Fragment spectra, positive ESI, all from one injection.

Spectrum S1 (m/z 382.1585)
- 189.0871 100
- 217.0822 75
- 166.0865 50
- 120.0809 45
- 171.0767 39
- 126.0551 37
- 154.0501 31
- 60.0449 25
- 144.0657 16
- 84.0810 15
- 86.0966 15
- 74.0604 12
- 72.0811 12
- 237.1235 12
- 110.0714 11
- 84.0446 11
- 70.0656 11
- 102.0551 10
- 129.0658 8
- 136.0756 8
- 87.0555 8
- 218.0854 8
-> [M+H]+ of C17H23N3O7; a weak lead is Asp-Thr-Phe, CC(O)C(NC(=O)C(N)CC(=O)O)C(=O)NC(Cc1ccccc1)C(=O)O or something close to it. Likely class: Polypeptides. Estimated probability 0.52. Eluted at 93 s.
Ranked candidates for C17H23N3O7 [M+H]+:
  0.13 Thr-Asp-Phe, CC(O)C(N)C(=O)NC(CC(=O)O)C(=O)NC(Cc1ccccc1)C(=O)O
  0.05 Asp-Thr-Phe, CC(O)C(NC(=O)C(N)CC(=O)O)C(=O)NC(Cc1ccccc1)C(=O)O
  0.82 none of these
Assigned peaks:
  60.0449 C2H6NO+
  70.0656 C4H8N+
  72.0811 C4H10N+
  74.0604 C3H8NO+
  84.0446 C4H6NO+
  84.0810 C5H10N+
  86.0966 C5H12N+
  87.0555 C3H7N2O+
  102.0551 C4H8NO2+
  110.0714 C5H8N3+
  120.0809 C8H10N+
  126.0551 C6H8NO2+
  129.0658 C5H9N2O2+
  136.0756 C8H10NO+
  144.0657 C6H10NO3+
  154.0501 C7H8NO3+
  166.0865 C9H12NO2+
  171.0767 C7H11N2O3+
  189.0871 C7H13N2O4+
  217.0822 C8H13N2O5+
  237.1235 C12H17N2O3+

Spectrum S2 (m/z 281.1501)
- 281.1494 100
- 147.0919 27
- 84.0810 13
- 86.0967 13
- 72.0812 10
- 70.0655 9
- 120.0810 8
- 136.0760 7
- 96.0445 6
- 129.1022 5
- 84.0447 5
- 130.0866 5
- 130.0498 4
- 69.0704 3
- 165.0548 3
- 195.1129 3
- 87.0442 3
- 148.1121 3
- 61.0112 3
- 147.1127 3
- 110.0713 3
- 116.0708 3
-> Tentative composition C14H21N2O4+. Estimated probability 0.82. Eluted at 91 s.
Assigned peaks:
  69.0704 C5H9+
  70.0655 C4H8N+
  72.0812 C4H10N+
  84.0447 C4H6NO+
  84.0810 C5H10N+
  86.0967 C5H12N+
  87.0442 C4H7O2+
  96.0445 C5H6NO+
  116.0708 C5H10NO2+
  120.0810 C8H10N+
  129.1022 C6H13N2O+
  130.0498 C5H8NO3+
  130.0866 C6H12NO2+
  136.0760 C8H10NO+
  147.0919 C9H11N2+
  147.1127 C6H15N2O2+
  148.1121 C10H14N+
  165.0548 C9H9O3+
  195.1129 C10H15N2O2+ (C4H6O2 lost)
  281.1494 precursor

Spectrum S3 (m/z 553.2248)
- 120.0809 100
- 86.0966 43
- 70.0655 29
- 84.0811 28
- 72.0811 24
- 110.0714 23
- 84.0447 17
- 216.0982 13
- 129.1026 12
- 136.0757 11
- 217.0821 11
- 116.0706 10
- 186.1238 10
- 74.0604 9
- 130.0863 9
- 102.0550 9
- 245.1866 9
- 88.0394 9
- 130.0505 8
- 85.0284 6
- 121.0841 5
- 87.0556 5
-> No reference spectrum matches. Formula: undetermined. Low-mass fragments fit 130.0505 C5H8NO3+, 129.1026 C6H13N2O+, 120.0809 C8H10N+, 116.0706 C5H10NO2+, 102.0550 C4H8NO2+, 88.0394 C3H6NO2+, 87.0556 C3H7N2O+, 86.0966 C5H12N+, 85.0284 C4H5O2+, 84.0811 C5H10N+, 84.0447 C4H6NO+, 74.0604 C3H8NO+, 72.0811 C4H10N+, 70.0655 C4H8N+. Possible markers: 120.0809 (phenylalanine immonium), 86.0966 (leucine or isoleucine immonium), 84.0811 (lysine or pipecolate immonium). Eluted at 99 s.

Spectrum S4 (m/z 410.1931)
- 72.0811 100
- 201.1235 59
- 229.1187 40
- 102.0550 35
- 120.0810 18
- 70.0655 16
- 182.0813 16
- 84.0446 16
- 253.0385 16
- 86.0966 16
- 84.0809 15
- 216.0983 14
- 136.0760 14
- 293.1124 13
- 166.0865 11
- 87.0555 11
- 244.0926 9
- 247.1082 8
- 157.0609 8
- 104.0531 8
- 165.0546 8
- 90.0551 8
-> [M+H]+ of C19H27N3O7; a weak lead is Glu-Val-Tyr, CC(C)C(NC(=O)C(N)CCC(=O)O)C(=O)NC(Cc1ccc(O)cc1)C(=O)O or something close to it. Estimated probability 0.52. Eluted at 92 s.
Ranked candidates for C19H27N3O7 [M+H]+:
  0.15 Val-Glu-Tyr, CC(C)C(N)C(=O)NC(CCC(=O)O)C(=O)NC(Cc1ccc(O)cc1)C(=O)O
  0.09 Glu-Val-Tyr, CC(C)C(NC(=O)C(N)CCC(=O)O)C(=O)NC(Cc1ccc(O)cc1)C(=O)O
  0.76 none of these
Assigned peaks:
  70.0655 C4H8N+
  72.0811 C4H10N+
  84.0446 C4H6NO+
  84.0809 C5H10N+
  86.0966 C5H12N+
  87.0555 C3H7N2O+
  90.0551 C3H8NO2+
  102.0550 C4H8NO2+
  120.0810 C8H10N+
  136.0760 C8H10NO+
  157.0609 C6H9N2O3+
  165.0546 C9H9O3+
  166.0865 C9H12NO2+
  182.0813 C9H12NO3+
  201.1235 C9H17N2O3+
  216.0983 C8H14N3O4+
  229.1187 C10H17N2O4+
  244.0926 C9H14N3O5+
  247.1082 C13H15N2O3+
  293.1124 C14H17N2O5+

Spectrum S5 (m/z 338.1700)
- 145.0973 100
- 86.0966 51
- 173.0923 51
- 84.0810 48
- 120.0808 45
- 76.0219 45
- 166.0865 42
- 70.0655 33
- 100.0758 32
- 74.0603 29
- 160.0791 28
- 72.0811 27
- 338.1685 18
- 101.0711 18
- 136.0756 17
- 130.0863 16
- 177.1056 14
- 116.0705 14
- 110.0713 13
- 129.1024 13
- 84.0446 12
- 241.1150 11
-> [M+H]+ of C16H23N3O5; a weak lead is Thr-Ala-Phe, CC(NC(=O)C(N)C(C)O)C(=O)NC(Cc1ccccc1)C(=O)O or something close to it. Estimated probability 0.52. Eluted at 98 s.
Ranked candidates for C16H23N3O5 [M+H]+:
  0.27 Thr-Ala-Phe, CC(NC(=O)C(N)C(C)O)C(=O)NC(Cc1ccccc1)C(=O)O
  0.05 Ala-Thr-Phe, CC(N)C(=O)NC(C(=O)NC(Cc1ccccc1)C(=O)O)C(C)O
  0.68 none of these
Assigned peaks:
  70.0655 C4H8N+
  72.0811 C4H10N+
  74.0603 C3H8NO+
  84.0446 C4H6NO+
  84.0810 C5H10N+
  86.0966 C5H12N+
  100.0758 C5H10NO+
  101.0711 C4H9N2O+
  110.0713 C5H8N3+
  116.0705 C5H10NO2+
  120.0808 C8H10N+
  129.1024 C6H13N2O+
  130.0863 C6H12NO2+
  136.0756 C8H10NO+
  145.0973 C6H13N2O2+
  166.0865 C9H12NO2+
  173.0923 C7H13N2O3+
  338.1685 precursor

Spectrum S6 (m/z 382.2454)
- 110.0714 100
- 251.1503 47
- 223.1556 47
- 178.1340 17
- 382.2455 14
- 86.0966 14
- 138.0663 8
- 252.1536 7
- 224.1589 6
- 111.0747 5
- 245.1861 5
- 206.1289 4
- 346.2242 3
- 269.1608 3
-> [M+H]+ of C18H31N5O4; a weak lead is CCC(C)C(NC(=O)C(NC(=O)C(N)Cc1cnc[nH]1)C(C)CC)C(=O)O or something close to it. Likely class: Polypeptides. Estimated probability 0.52. Eluted at 99 s.
Ranked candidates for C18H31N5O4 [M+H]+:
  0.16 CC(C)CC(NC(=O)C(CC(C)C)NC(=O)C(N)Cc1cnc[nH]1)C(=O)O
  0.08 CCC(C)C(NC(=O)C(CC(C)C)NC(=O)C(N)Cc1cnc[nH]1)C(=O)O
  0.08 CCC(C)C(NC(=O)C(NC(=O)C(N)Cc1cnc[nH]1)C(C)CC)C(=O)O
  0.06 CCC(C)C(NC(=O)C(N)Cc1cnc[nH]1)C(=O)NC(CC(C)C)C(=O)O
  0.62 none of these
Assigned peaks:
  86.0966 C5H12N+
  110.0714 C5H8N3+
  138.0663 C6H8N3O+
  178.1340 C10H16N3+
  206.1289 C11H16N3O+
  223.1556 C11H19N4O+
  245.1861 C12H25N2O3+
  251.1503 C12H19N4O2+
  382.2455 precursor

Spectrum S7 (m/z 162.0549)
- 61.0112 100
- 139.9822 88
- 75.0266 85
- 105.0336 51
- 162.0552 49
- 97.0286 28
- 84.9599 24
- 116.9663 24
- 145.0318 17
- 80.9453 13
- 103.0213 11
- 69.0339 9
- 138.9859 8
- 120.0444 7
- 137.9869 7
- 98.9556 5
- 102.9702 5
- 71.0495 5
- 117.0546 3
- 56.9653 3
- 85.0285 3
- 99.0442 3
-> Ion formula C9H8NO2+; adduct and structure open. This scan alone may not settle the call. Some main peaks are unassigned, so the spectrum may be mixed. Eluted at 90 s.

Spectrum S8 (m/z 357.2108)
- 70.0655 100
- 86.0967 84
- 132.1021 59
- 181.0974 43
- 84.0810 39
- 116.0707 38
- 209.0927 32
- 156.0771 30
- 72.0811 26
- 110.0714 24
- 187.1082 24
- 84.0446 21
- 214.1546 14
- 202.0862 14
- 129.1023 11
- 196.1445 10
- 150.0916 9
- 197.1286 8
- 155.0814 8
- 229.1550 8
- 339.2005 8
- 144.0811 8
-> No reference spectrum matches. Formula: undetermined. Low-mass fragments fit 144.0811 C10H10N+, 116.0707 C5H10NO2+, 86.0967 C5H12N+, 84.0810 C5H10N+, 84.0446 C4H6NO+, 72.0811 C4H10N+, 70.0655 C4H8N+. Possible markers: 84.0810 (lysine or pipecolate immonium), 84.0446 (glutamate or glutamine fragment), 70.0655 (proline immonium). Eluted at 87 s.

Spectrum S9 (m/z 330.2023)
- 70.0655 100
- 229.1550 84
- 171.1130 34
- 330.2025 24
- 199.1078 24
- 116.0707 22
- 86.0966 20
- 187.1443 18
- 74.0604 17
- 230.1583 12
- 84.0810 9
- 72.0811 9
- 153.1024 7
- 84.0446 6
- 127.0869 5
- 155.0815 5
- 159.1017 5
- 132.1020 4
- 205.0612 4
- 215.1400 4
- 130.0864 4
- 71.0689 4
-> Likely formula C15H27N3O5 ([M+H]+, ion C15H28N3O5+). Likely class: Carboxylic acids and derivatives. Estimated probability 0.98. Eluted at 94 s.
Ranked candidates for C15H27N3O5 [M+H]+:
  0.27 Thr-Pro-Ile, CCC(C)C(NC(=O)C1CCCN1C(=O)C(N)C(C)O)C(=O)O
  0.15 Thr-Pro-Leu, CC(C)CC(NC(=O)C1CCCN1C(=O)C(N)C(C)O)C(=O)O
  0.58 none of these
Assigned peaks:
  70.0655 C4H8N+
  72.0811 C4H10N+
  74.0604 C3H8NO+
  84.0446 C4H6NO+
  84.0810 C5H10N+
  86.0966 C5H12N+
  116.0707 C5H10NO2+
  127.0869 C6H11N2O+
  132.1020 C6H14NO2+
  153.1024 C8H13N2O+
  155.0815 C7H11N2O2+
  159.1017 C8H15O3+
  171.1130 C8H15N2O2+
  187.1443 C9H19N2O2+
  199.1078 C9H15N2O3+
  215.1400 C10H19N2O3+
  229.1550 C11H21N2O3+
  330.2025 precursor

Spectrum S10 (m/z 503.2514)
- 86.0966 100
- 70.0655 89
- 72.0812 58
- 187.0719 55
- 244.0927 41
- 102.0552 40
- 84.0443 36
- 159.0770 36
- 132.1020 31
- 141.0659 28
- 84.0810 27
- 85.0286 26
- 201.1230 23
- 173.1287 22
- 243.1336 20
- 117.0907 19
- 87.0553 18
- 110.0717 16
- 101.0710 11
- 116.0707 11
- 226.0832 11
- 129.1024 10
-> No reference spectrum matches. Formula: undetermined. Low-mass fragments fit 141.0659 C6H9N2O2+, 116.0707 C5H10NO2+, 102.0552 C4H8NO2+, 101.0710 C4H9N2O+, 87.0553 C3H7N2O+, 86.0966 C5H12N+, 85.0286 C4H5O2+, 84.0810 C5H10N+, 84.0443 C4H6NO+, 72.0812 C4H10N+, 70.0655 C4H8N+. Possible markers: 86.0966 (leucine or isoleucine immonium), 84.0810 (lysine or pipecolate immonium), 84.0443 (glutamate or glutamine fragment). Eluted at 87 s.

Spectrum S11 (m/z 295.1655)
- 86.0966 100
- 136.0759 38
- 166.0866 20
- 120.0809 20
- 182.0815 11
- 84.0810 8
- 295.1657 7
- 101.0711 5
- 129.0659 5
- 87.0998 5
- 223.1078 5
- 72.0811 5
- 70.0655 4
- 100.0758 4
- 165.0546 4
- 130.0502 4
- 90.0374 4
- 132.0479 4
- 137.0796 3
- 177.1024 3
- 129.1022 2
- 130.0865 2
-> [M+H]+ of C15H22N2O4; probably H-Tyr-Leu-OH, CC(C)CC(NC(=O)C(N)Cc1ccc(O)cc1)C(=O)O or a near isomer. Likely class: Carboxylic acids and derivatives. Estimated probability 0.75. Eluted at 89 s.
Assigned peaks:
  70.0655 C4H8N+
  72.0811 C4H10N+
  84.0810 C5H10N+
  86.0966 C5H12N+
  100.0758 C5H10NO+
  101.0711 C4H9N2O+
  120.0809 C8H10N+
  129.0659 C5H9N2O2+
  136.0759 C8H10NO+
  165.0546 C9H9O3+
  166.0866 C9H12NO2+
  182.0815 C9H12NO3+
  223.1078 C11H15N2O3+ (C4H8O lost)
  295.1657 precursor

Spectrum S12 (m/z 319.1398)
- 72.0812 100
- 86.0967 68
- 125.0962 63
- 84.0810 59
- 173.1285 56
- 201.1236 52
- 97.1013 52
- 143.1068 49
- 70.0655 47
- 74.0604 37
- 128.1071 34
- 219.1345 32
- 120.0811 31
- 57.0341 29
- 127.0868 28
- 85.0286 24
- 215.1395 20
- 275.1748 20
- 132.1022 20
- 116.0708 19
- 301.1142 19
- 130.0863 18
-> Likely formula C15H18N4O4 ([M+H]+, ion C15H19N4O4+). This scan alone may not settle the call. Estimated probability 0.84. Eluted at 87 s.
Ranked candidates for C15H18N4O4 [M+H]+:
  0.45 NCC(=O)NC(Cc1c[nH]c2ccccc12)C(=O)NCC(=O)O
  0.55 none of these
Assigned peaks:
  57.0341 C3H5O+
  70.0655 C4H8N+
  72.0812 C4H10N+
  74.0604 C3H8NO+
  84.0810 C5H10N+
  85.0286 C4H5O2+
  86.0967 C5H12N+
  97.1013 C7H13+
  116.0708 C5H10NO2+
  120.0811 C8H10N+
  125.0962 C8H13O+
  127.0868 C6H11N2O+
  128.1071 C7H14NO+
  130.0863 C6H12NO2+
  132.1022 C6H14NO2+
  143.1068 C8H15O2+

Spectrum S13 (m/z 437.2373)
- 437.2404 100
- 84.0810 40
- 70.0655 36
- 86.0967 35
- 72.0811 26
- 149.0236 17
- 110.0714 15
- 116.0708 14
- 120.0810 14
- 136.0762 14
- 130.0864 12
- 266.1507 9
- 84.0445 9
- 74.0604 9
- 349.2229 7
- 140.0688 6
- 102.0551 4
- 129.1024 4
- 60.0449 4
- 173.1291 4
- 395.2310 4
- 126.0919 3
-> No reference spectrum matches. Formula: undetermined. Low-mass fragments fit 136.0762 C8H10NO+, 126.0919 C7H12NO+, 120.0810 C8H10N+, 116.0708 C5H10NO2+, 102.0551 C4H8NO2+, 86.0967 C5H12N+, 84.0810 C5H10N+, 84.0445 C4H6NO+, 74.0604 C3H8NO+, 72.0811 C4H10N+, 70.0655 C4H8N+, 60.0449 C2H6NO+. Possible markers: 136.0762 (tyrosine immonium), 120.0810 (phenylalanine immonium), 86.0967 (leucine or isoleucine immonium). Eluted at 92 s.

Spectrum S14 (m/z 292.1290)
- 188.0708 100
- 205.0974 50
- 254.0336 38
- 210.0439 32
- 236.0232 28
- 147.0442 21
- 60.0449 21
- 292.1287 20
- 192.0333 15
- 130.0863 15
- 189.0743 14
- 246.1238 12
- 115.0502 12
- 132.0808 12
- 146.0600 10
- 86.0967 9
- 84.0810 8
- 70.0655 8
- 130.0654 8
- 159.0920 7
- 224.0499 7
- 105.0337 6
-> [M+H]+ of C14H17N3O4; a weak lead is NC(CO)C(=O)NC(Cc1c[nH]c2ccccc12)C(=O)O or something close to it. Likely class: Carboxylic acids and derivatives. Estimated probability 0.70. Eluted at 95 s.
Ranked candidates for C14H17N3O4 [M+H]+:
  0.70 NC(CO)C(=O)NC(Cc1c[nH]c2ccccc12)C(=O)O
  0.30 none of these
Assigned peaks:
  60.0449 C2H6NO+
  70.0655 C4H8N+
  84.0810 C5H10N+
  86.0967 C5H12N+
  105.0337 C7H5O+
  115.0502 C4H7N2O2+
  130.0654 C9H8N+
  130.0863 C6H12NO2+
  132.0808 C9H10N+
  146.0600 C9H8NO+
  147.0442 C9H7O2+
  159.0920 C10H11N2+
  188.0708 C11H10NO2+
  205.0974 C11H13N2O2+ (C3H5NO2 lost)
  246.1238 C13H16N3O2+ (CH2O2 lost)
  292.1287 precursor

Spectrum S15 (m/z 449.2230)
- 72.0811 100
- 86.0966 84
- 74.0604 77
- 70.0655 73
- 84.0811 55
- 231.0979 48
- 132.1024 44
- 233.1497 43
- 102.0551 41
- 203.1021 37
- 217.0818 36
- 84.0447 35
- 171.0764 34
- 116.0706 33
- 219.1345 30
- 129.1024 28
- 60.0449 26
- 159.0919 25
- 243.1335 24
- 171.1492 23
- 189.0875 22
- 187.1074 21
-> Tentative composition C18H33N4O9+. Estimated probability 0.56. Eluted at 87 s.
Assigned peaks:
  60.0449 C2H6NO+
  70.0655 C4H8N+
  72.0811 C4H10N+
  74.0604 C3H8NO+
  84.0447 C4H6NO+
  84.0811 C5H10N+
  86.0966 C5H12N+
  102.0551 C4H8NO2+
  116.0706 C5H10NO2+
  129.1024 C6H13N2O+
  132.1024 C6H14NO2+
  159.0919 C10H11N2+
  171.0764 C7H11N2O3+
  171.1492 C9H19N2O+
  187.1074 C8H15N2O3+
  189.0875 C7H13N2O4+
  203.1021 C8H15N2O4+
  217.0818 C8H13N2O5+
  219.1345 C9H19N2O4+
  231.0979 C9H15N2O5+
  233.1497 C10H21N2O4+
  243.1335 C11H19N2O4+

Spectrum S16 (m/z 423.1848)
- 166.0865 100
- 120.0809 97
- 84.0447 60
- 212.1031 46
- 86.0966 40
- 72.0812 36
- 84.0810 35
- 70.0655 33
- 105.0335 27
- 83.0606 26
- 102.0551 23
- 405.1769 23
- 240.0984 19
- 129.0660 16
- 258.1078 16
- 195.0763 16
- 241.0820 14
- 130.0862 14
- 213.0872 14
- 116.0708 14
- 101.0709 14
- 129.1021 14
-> Likely formula C19H26N4O7 ([M+H]+, ion C19H27N4O7+). Estimated probability 0.99. Eluted at 96 s.
Ranked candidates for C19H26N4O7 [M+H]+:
  0.27 Gln-Glu-Phe, NC(=O)CCC(N)C(=O)NC(CCC(=O)O)C(=O)NC(Cc1ccccc1)C(=O)O
  0.10 Glu-Gln-Phe, NC(=O)CCC(NC(=O)C(N)CCC(=O)O)C(=O)NC(Cc1ccccc1)C(=O)O
  0.63 none of these
Assigned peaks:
  70.0655 C4H8N+
  72.0812 C4H10N+
  83.0606 C4H7N2+
  84.0447 C4H6NO+
  84.0810 C5H10N+
  86.0966 C5H12N+
  101.0709 C4H9N2O+
  102.0551 C4H8NO2+
  105.0335 C7H5O+
  116.0708 C5H10NO2+
  120.0809 C8H10N+
  129.0660 C5H9N2O2+
  129.1021 C6H13N2O+
  130.0862 C6H12NO2+
  166.0865 C9H12NO2+
  195.0763 C9H11N2O3+
  212.1031 C9H14N3O3+
  213.0872 C9H13N2O4+
  240.0984 C10H14N3O4+
  241.0820 C10H13N2O5+
  258.1078 C10H16N3O5+
  405.1769 C19H25N4O6+ (H2O lost)

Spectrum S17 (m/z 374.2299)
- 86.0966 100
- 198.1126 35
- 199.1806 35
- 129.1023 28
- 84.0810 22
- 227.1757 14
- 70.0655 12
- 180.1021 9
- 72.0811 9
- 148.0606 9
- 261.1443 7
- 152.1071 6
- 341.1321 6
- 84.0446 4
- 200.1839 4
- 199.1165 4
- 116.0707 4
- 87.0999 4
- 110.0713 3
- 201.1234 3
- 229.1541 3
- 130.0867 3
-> [M+H]+ of C17H31N3O6; a weak lead is Ile-Ile-Glu, CCC(C)C(N)C(=O)NC(C(=O)NC(CCC(=O)O)C(=O)O)C(C)CC or something close to it. Estimated probability 0.51. Eluted at 96 s.
Ranked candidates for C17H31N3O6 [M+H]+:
  0.16 Ile-Ile-Glu, CCC(C)C(N)C(=O)NC(C(=O)NC(CCC(=O)O)C(=O)O)C(C)CC
  0.10 Leu-Leu-Glu, CC(C)CC(N)C(=O)NC(CC(C)C)C(=O)NC(CCC(=O)O)C(=O)O
  0.07 Ile-Leu-Glu, CCC(C)C(N)C(=O)NC(CC(C)C)C(=O)NC(CCC(=O)O)C(=O)O
  0.05 Leu-Ile-Glu, CCC(C)C(NC(=O)C(N)CC(C)C)C(=O)NC(CCC(=O)O)C(=O)O
  0.62 none of these
Assigned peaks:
  70.0655 C4H8N+
  72.0811 C4H10N+
  84.0446 C4H6NO+
  84.0810 C5H10N+
  86.0966 C5H12N+
  116.0707 C5H10NO2+
  129.1023 C6H13N2O+
  148.0606 C5H10NO4+
  152.1071 C9H14NO+
  180.1021 C10H14NO2+
  198.1126 C10H16NO3+
  199.1806 C11H23N2O+
  227.1757 C12H23N2O2+
  261.1443 C11H21N2O5+

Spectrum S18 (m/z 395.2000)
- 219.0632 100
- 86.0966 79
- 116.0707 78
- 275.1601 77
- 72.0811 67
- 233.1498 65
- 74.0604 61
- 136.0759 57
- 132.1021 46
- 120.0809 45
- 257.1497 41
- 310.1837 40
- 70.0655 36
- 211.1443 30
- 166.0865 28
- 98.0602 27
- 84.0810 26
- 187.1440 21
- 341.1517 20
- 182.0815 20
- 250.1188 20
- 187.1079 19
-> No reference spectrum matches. Formula: undetermined. Low-mass fragments fit 120.0809 C8H10N+, 116.0707 C5H10NO2+, 86.0966 C5H12N+, 84.0810 C5H10N+, 74.0604 C3H8NO+, 72.0811 C4H10N+, 70.0655 C4H8N+. Possible markers: 120.0809 (phenylalanine immonium), 86.0966 (leucine or isoleucine immonium), 84.0810 (lysine or pipecolate immonium). Eluted at 90 s.

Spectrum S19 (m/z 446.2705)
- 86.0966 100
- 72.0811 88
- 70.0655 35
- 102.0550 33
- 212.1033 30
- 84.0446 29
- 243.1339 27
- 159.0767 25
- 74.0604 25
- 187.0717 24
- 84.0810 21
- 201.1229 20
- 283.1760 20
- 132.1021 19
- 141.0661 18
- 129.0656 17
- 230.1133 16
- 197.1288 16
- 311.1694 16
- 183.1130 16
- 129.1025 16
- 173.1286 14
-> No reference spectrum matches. Formula: undetermined. Low-mass fragments fit 159.0767 C6H11N2O3+, 141.0661 C6H9N2O2+, 129.1025 C6H13N2O+, 129.0656 C5H9N2O2+, 102.0550 C4H8NO2+, 86.0966 C5H12N+, 84.0810 C5H10N+, 84.0446 C4H6NO+, 74.0604 C3H8NO+, 72.0811 C4H10N+, 70.0655 C4H8N+. Possible markers: 86.0966 (leucine or isoleucine immonium), 84.0810 (lysine or pipecolate immonium), 84.0446 (glutamate or glutamine fragment). Eluted at 89 s.

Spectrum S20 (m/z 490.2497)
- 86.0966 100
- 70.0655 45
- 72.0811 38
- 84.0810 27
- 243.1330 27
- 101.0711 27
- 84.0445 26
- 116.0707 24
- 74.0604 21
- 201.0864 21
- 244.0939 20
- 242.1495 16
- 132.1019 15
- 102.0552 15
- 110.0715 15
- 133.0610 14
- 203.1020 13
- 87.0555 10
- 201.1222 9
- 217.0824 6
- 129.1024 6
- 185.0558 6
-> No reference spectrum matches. Formula: undetermined. Low-mass fragments fit 116.0707 C5H10NO2+, 102.0552 C4H8NO2+, 101.0711 C4H9N2O+, 87.0555 C3H7N2O+, 86.0966 C5H12N+, 84.0810 C5H10N+, 84.0445 C4H6NO+, 74.0604 C3H8NO+, 72.0811 C4H10N+, 70.0655 C4H8N+. Possible markers: 86.0966 (leucine or isoleucine immonium), 84.0810 (lysine or pipecolate immonium), 84.0445 (glutamate or glutamine fragment). Eluted at 88 s.

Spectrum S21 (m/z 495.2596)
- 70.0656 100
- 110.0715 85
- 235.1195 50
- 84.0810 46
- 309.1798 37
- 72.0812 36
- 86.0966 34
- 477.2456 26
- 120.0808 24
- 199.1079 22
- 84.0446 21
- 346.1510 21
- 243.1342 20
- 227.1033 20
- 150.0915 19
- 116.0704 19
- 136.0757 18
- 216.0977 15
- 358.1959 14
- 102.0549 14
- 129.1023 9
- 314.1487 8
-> Likely formula C22H34N6O7 ([M+H]+, ion C22H35N6O7+). Estimated probability 0.85. Eluted at 91 s.
Ranked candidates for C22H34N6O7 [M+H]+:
  0.07 CCC(C)C(NC(=O)C(CCC(=O)O)NC(=O)C1CCCN1C(=O)C(N)Cc1cnc[nH]1)C(=O)O (in silico)
  0.06 CC(C)CC(NC(=O)C(CCC(=O)O)NC(=O)C1CCCN1C(=O)C(N)Cc1cnc[nH]1)C(=O)O (in silico)
  0.87 none of these
Assigned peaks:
  70.0656 C4H8N+
  72.0812 C4H10N+
  84.0446 C4H6NO+
  84.0810 C5H10N+
  86.0966 C5H12N+
  102.0549 C4H8NO2+
  110.0715 C5H8N3+
  116.0704 C5H10NO2+
  120.0808 C8H10N+
  129.1023 C6H13N2O+
  136.0757 C8H10NO+
  150.0915 C9H12NO+
  199.1079 C9H15N2O3+
  216.0977 C8H14N3O4+
  235.1195 C11H15N4O2+
  346.1510 C16H20N5O4+
  477.2456 C22H33N6O6+ (H2O lost)

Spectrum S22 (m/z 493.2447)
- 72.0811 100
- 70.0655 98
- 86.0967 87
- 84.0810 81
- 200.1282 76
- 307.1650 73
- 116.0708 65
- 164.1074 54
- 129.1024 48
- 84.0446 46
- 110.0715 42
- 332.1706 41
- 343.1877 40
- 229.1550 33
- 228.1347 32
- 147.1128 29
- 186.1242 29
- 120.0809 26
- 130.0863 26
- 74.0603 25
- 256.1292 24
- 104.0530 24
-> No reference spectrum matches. Formula: undetermined. Low-mass fragments fit 164.1074 C10H14NO+, 147.1128 C6H15N2O2+, 120.0809 C8H10N+, 116.0708 C5H10NO2+, 86.0967 C5H12N+, 84.0810 C5H10N+, 84.0446 C4H6NO+, 74.0603 C3H8NO+, 72.0811 C4H10N+, 70.0655 C4H8N+. Possible markers: 120.0809 (phenylalanine immonium), 86.0967 (leucine or isoleucine immonium), 84.0810 (lysine or pipecolate immonium). Eluted at 94 s.

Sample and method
Source: Mus musculus
Instrument: QExactive
Sample: strain: DBA/2J; time: 1 week; material: feces
Title: Mouse Paroxetine administration
